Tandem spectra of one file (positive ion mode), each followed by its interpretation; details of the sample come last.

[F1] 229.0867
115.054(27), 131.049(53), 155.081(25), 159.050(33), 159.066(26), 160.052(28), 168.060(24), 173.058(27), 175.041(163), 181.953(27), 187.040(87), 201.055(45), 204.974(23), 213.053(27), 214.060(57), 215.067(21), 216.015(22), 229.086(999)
Precursor loses C2H4 to 201.055, C3H6 to 187.040. Fragments with one fitting formula: 115.054 C9H7+. Retention 581 s.

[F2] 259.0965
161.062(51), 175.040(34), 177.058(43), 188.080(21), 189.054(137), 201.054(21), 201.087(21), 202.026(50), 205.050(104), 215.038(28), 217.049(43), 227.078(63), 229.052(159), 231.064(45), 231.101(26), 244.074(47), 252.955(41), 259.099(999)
The ion is C15H15O4+. Retention 579 s.

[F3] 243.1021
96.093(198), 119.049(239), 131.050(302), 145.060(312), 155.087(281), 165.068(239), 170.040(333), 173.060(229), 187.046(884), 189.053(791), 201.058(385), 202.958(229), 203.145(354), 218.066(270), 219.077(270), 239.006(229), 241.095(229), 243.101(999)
Tentative composition C15H15O3+. Much of the strong signal is not assigned to this ion. Retention 563 s.

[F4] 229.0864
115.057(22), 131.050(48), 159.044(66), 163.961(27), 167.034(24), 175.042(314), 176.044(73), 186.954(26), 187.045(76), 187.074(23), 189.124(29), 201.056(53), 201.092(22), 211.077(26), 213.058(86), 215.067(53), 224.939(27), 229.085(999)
The ion is C14H13O3+. A better scan would help confirm this. Retention 584 s.

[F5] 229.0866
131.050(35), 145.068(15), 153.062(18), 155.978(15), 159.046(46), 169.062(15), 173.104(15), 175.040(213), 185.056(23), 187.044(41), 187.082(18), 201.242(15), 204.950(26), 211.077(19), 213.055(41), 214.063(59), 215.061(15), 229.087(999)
Ion C14H13O3+, likely [M+H]+ of C14H12O3; structure open. Class: Coumarins and derivatives. A better scan would help confirm this. Estimated probability 0.80. Retention 555 s.
Annotated peaks: 229.087 precursor; 213.055 C13H9O3+; 211.077 C14H11O2+; 175.040 C10H7O3+; 131.050 C9H7O+
Ranked candidates for C14H12O3 [M+H]+: Seselin, CC1(C)C=Cc2c(ccc3ccc(=O)oc23)O1: 0.08; angenomalin, C=C(C)C1Cc2c(ccc3ccc(=O)oc23)O1: 0.07; not listed: 0.85

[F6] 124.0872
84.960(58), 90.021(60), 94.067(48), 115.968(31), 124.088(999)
Tentative composition C6H10N3+. A better scan would help confirm this. Retention 549 s.

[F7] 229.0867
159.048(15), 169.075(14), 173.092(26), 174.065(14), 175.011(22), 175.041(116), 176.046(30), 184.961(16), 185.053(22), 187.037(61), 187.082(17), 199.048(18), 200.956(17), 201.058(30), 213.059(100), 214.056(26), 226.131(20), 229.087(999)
Tentative composition C14H13O3+. Retention 556 s.

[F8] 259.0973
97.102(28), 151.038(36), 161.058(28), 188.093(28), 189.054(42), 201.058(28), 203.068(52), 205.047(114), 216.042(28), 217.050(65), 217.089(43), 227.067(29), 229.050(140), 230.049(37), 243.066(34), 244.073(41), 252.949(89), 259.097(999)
The ion is C15H15O4+. Retention 584 s.

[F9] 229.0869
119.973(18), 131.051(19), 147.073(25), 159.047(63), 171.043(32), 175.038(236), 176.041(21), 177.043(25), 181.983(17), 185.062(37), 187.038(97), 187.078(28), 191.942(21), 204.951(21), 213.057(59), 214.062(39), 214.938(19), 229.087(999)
Ion C14H13O3+, likely [M+H]+ of C14H12O3; structure open. Class: Coumarins and derivatives. A better scan would help confirm this. Estimated probability 0.77. Retention 576 s.
Annotated peaks: 229.087 precursor; 187.038 C11H7O3+; 175.038 C10H7O3+; 171.043 C11H7O2+
Ranked candidates for C14H12O3 [M+H]+: Seselin, CC1(C)C=Cc2c(ccc3ccc(=O)oc23)O1: 0.07; angenomalin, C=C(C)C1Cc2c(ccc3ccc(=O)oc23)O1: 0.06; not listed: 0.87

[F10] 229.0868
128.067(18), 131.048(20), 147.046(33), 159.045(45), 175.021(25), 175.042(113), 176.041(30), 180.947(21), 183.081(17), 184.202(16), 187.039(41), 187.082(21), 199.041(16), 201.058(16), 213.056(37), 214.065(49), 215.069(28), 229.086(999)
The ion is C14H13O3+. Retention 544 s.

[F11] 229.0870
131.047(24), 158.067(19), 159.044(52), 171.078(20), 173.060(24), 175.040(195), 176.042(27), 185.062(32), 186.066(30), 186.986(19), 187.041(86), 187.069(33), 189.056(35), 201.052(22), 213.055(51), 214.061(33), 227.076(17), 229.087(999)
Ion C14H13O3+, likely [M+H]+ of C14H12O3; structure open. Class: Coumarins and derivatives. A better scan would help confirm this. Estimated probability 0.80. Retention 543 s.
Annotated peaks: 229.087 precursor; 213.055 C13H9O3+; 189.056 C11H9O3+; 175.040 C10H7O3+; 173.060 C11H9O2+; 159.044 C10H7O2+
Ranked candidates for C14H12O3 [M+H]+: Seselin, CC1(C)C=Cc2c(ccc3ccc(=O)oc23)O1: 0.08; angenomalin, C=C(C)C1Cc2c(ccc3ccc(=O)oc23)O1: 0.07; not listed: 0.85

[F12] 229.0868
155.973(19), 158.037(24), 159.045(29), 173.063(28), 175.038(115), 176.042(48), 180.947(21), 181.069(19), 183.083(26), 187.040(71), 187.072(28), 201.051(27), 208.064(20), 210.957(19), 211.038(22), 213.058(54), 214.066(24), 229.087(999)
The ion is C14H13O3+. Retention 529 s.

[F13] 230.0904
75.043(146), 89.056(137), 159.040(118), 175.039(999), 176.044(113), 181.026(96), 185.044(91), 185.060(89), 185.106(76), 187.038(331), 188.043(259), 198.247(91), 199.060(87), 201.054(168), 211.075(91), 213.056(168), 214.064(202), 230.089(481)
Tentative composition C14H13O3+. What was isolated is the M+1 isotope of that ion. Estimated probability 0.51. Retention 539 s.

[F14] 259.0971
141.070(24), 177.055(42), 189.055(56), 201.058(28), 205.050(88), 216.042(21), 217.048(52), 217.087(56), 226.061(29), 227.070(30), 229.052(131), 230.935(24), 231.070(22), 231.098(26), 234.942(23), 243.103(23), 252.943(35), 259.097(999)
The ion is C15H15O4+. Retention 580 s.

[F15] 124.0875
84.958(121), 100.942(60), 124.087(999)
Tentative composition C6H10N3+. A better scan would help confirm this. Retention 548 s.

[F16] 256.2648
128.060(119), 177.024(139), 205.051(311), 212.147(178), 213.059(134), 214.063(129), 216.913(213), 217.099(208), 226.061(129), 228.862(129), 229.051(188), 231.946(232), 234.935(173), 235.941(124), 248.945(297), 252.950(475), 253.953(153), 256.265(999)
Tentative composition C16H34NO+. A better scan would help confirm this. Much of the strong signal is not assigned to this ion. Retention 550 s.

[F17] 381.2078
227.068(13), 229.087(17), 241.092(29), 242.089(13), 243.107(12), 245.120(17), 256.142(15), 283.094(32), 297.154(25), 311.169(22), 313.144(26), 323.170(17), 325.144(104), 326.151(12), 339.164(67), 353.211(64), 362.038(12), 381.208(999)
Likely Clausarin, C=CC(C)(C)c1cc2c(O)c3c(c(C(C)(C)C=C)c2oc1=O)OC(C)(C)C=C3 or a close isomer (C24H28O4, [M+H]+). Retention 532 s.

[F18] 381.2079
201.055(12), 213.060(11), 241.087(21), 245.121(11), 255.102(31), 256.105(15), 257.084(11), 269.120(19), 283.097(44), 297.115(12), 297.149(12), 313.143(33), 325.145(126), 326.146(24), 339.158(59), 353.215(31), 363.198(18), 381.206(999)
Tentatively Clausarin, C=CC(C)(C)c1cc2c(O)c3c(c(C(C)(C)C=C)c2oc1=O)OC(C)(C)C=C3 or a related isomer (C24H28O4, [M+H]+). Class: Coumarins and derivatives. Estimated probability 0.58. Retention 531 s.
Annotated peaks: 381.206 precursor; 363.198 C24H27O3+; 339.158 C21H23O4+; 325.145 C20H21O4+; 313.143 C19H21O4+; 297.149 C19H21O3+; 283.097 C17H15O4+; 255.102 C16H15O3+; 241.087 C15H13O3+; 201.055 C12H9O3+
Ranked candidates for C24H28O4 [M+H]+: Clausarin, C=CC(C)(C)c1cc2c(O)c3c(c(C(C)(C)C=C)c2oc1=O)OC(C)(C)C=C3: 0.16; not listed: 0.84

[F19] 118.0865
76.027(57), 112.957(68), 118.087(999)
The ion is C5H12NO2+. A better scan would help confirm this. Retention 574 s.

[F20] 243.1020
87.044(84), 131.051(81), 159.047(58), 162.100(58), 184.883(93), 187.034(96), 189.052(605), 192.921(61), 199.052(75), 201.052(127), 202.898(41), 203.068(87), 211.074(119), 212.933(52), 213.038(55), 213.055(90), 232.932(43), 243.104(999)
Precursor loses CH4O to 211.074. Retention 567 s.

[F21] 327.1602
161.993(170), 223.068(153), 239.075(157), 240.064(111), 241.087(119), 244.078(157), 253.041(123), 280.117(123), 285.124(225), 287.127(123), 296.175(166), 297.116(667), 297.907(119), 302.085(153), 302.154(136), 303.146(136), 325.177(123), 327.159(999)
The ion is C20H23O4+. A better scan would help confirm this. Much of the strong signal is not assigned to this ion. Retention 546 s.

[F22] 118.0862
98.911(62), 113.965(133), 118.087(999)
Tentative composition C5H12NO2+. A better scan would help confirm this. Retention 560 s.

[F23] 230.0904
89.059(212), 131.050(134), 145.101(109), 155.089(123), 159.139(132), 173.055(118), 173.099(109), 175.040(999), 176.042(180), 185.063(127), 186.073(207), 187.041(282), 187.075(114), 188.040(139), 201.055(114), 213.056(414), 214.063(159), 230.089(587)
Tentative composition C14H13O3+. What was isolated is the M+1 isotope of that ion. Estimated probability 0.67. Retention 538 s.

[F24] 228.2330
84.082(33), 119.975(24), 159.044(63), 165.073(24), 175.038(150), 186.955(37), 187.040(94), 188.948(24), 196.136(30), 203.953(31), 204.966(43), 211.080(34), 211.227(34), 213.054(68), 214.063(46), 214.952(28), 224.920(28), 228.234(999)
Tentative composition C14H30NO+. A better scan would help confirm this. Retention 572 s.

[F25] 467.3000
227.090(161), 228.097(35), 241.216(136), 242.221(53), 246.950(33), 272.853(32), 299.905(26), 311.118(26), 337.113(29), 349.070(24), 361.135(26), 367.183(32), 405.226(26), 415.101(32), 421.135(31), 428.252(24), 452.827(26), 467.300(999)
Tentative composition C24H44NaO7+. Another ion of the same compound would help confirm this. Retention 558 s.

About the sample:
Sample origin: Citrus sinensis
Mass spectrometer: maXis 4G
Preparation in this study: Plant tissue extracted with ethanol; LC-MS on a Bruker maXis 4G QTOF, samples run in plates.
Sample metadata: hlb disease rating: 2; health: Survivor; strain: Parson Brown; material: Leaf; genotype: rootstock: Sour Orange
Study: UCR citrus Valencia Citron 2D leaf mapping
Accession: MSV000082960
